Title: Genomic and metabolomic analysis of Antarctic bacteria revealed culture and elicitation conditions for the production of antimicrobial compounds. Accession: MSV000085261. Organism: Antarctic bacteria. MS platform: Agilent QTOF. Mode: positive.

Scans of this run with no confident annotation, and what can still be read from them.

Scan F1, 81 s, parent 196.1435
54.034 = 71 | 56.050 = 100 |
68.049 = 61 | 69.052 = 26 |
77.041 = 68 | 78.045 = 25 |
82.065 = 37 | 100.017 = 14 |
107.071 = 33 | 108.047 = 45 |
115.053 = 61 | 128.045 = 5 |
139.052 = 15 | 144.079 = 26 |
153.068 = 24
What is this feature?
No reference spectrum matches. No formula scored well. Small ions: 82.065 C5H8N+, 56.050 C3H6N+, 54.034 C3H4N+.

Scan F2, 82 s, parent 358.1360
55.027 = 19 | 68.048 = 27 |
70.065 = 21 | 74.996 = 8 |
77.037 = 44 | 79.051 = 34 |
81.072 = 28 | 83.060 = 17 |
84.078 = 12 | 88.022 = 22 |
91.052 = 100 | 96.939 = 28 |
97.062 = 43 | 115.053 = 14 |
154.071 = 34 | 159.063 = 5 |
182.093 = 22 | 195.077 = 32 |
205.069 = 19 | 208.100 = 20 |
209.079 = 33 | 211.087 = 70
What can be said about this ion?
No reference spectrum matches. No formula scored well. Small ions: 83.060 C4H7N2+, 70.065 C4H8N+. Often a marker: 70.065 (proline immonium); isomers are possible.

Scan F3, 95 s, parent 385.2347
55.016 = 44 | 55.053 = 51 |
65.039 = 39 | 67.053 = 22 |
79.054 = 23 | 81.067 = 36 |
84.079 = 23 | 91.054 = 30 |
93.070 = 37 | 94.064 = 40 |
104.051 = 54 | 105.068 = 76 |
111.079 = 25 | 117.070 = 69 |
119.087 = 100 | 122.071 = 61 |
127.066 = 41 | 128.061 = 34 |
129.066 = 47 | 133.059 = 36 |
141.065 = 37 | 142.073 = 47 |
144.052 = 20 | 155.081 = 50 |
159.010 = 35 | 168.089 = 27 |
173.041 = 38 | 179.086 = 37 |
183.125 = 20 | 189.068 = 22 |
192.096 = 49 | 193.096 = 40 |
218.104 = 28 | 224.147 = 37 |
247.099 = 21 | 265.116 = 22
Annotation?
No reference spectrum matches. No formula scored well. Small ions: 117.070 C9H9+, 93.070 C7H9+, 79.054 C6H7+, 65.039 C5H5+, 55.053 C4H7+.

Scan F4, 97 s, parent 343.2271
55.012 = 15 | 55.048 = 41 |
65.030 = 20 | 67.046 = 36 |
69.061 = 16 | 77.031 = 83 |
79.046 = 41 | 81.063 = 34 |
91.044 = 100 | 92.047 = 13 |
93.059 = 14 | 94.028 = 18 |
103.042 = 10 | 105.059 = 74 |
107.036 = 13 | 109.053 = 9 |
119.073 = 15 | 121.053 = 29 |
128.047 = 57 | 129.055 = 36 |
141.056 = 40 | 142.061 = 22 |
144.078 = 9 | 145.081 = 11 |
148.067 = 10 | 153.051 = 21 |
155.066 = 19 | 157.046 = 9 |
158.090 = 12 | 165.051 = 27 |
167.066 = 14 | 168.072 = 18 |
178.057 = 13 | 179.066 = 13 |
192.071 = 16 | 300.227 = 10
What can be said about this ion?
Ion formula C22H31O3+; adduct and structure open. This scan alone may not settle the call. Much of the strong signal is not assigned to this ion.

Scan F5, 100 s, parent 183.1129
50.015 = 29 | 51.022 = 25 [C4H3+] |
52.027 = 11 | 53.037 = 23 [C4H5+] |
55.038 = 33 | 55.055 = 28 [C4H7+] |
56.048 = 16 [C3H6N+] | 63.023 = 100 [C5H3+] |
65.038 = 15 [C5H5+] | 68.049 = 63 [C4H6N+] |
69.053 = 15 | 69.992 = 27 [C2NO2+] |
74.015 = 9 | 77.039 = 20 [C6H5+] |
79.043 = 19 | 80.047 = 8 |
81.052 = 13 | 82.062 = 28 |
91.053 = 16 [C7H7+ (loss of C2H8N2O2)] | 101.035 = 8 [C3H5N2O2+ (loss of C6H10)] |
102.044 = 32 | 104.047 = 25 |
113.040 = 13 | 115.051 = 31 [C4H7N2O2+ (loss of C5H8)] |
126.046 = 32 | 128.054 = 53 |
139.052 = 15 | 152.048 = 34 |
167.069 = 5
Best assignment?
Ion formula probably C9H15N2O2+. Another ion of the same compound would help confirm this.

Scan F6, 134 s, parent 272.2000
51.021 = 29 | 52.945 = 20 |
53.037 = 18 [C4H5+] | 55.052 = 35 |
79.052 = 23 | 86.014 = 21 |
89.037 = 14 [C7H5+] | 91.053 = 100 [C7H7+] |
103.055 = 11 [C8H7+] | 115.055 = 84 [C9H7+] |
117.055 = 41 | 118.067 = 14 |
127.054 = 25 [C10H7+] | 128.045 = 12 |
130.066 = 80 | 131.068 = 23 |
131.083 = 13 | 141.065 = 22 |
142.063 = 57 [C10H8N+] | 143.071 = 82 |
144.074 = 17 | 152.057 = 12 |
154.037 = 14 | 154.067 = 16 |
155.069 = 17 | 156.078 = 37 |
159.103 = 12 | 165.072 = 14 |
167.072 = 21 | 168.077 = 22 |
170.097 = 40 [C12H12N+] | 182.098 = 23 |
184.110 = 72 [C13H14N+ (loss of C5H12O)] | 185.116 = 14 |
197.119 = 17 | 198.127 = 78 [C14H16N+ (loss of C4H10O)]
Which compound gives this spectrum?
Ion formula probably C18H26NO+.
Ranked candidates for C18H25NO [M+H]+: 8-indol-1-yl-2,6-dimethyloct-7-en-2-ol, CC(C=Cn1ccc2ccccc21)CCCC(C)(C)O 0.38 | not listed 0.62

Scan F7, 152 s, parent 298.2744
51.023 = 6 [C4H3+] | 53.037 = 10 [C4H5+] |
55.017 = 9 [C3H3O+] | 55.054 = 100 [C4H7+] |
56.056 = 13 | 66.041 = 4 |
67.054 = 47 [C5H7+] | 69.069 = 15 [C5H9+] |
70.028 = 4 [C3H4NO+] | 70.065 = 2 |
77.038 = 2 | 79.052 = 3 |
105.070 = 8 [C8H9+] | 117.067 = 2 |
119.064 = 1 | 120.054 = 12 |
133.063 = 4 | 142.074 = 1 |
153.051 = 2 | 154.067 = 1 |
166.078 = 4 | 168.071 = 1 |
182.080 = 2 | 242.077 = 5
Best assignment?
Ion formula probably C18H36NO2+.

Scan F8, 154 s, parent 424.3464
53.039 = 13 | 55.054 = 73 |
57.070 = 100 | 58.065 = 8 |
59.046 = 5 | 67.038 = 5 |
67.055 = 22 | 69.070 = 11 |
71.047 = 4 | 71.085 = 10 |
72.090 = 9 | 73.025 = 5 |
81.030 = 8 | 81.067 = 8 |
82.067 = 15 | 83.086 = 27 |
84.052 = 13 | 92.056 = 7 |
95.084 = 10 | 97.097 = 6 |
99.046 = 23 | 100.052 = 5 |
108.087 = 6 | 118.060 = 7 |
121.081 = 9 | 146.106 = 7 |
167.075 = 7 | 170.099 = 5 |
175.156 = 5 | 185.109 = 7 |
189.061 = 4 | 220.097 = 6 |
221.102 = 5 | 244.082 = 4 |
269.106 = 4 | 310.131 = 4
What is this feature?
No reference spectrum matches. No formula scored well. Small ions: 83.086 C6H11+, 71.085 C5H11+, 69.070 C5H9+, 67.055 C5H7+, 58.065 C3H8N+, 57.070 C4H9+, 55.054 C4H7+, 53.039 C4H5+.
